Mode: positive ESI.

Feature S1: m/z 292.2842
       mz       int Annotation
  85.1018        20  C6H13+
  89.0603        73
  95.0496         7
 107.0707        89 C4H11O3+ loss of C12H27N
 153.0699         5
 233.0369         6
 251.0468       100
 275.2587        21 C16H35O3+ loss of NH3
Interpretation: Composition C16H38NO3+; not identified further. Class: Organooxygen compounds. Confidence 0.99. RT = 8.4 min

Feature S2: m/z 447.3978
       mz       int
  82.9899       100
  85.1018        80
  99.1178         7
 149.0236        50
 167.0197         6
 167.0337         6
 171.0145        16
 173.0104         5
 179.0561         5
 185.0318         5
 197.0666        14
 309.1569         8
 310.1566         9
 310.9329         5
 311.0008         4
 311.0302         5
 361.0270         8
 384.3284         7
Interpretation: Fragments with one fitting formula: 99.1178 C7H15+, 85.1018 C6H13+. RT = 8.4 min

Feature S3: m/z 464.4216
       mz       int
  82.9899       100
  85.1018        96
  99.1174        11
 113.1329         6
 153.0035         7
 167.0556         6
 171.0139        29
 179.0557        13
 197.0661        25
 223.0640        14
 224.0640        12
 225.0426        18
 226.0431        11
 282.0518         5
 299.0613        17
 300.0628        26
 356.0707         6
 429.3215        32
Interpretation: Fragments with one fitting formula: 113.1329 C8H17+, 99.1174 C7H15+, 85.1018 C6H13+. RT = 8.4 min

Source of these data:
Instrument: Q Exactive
Run type: blank
Dataset: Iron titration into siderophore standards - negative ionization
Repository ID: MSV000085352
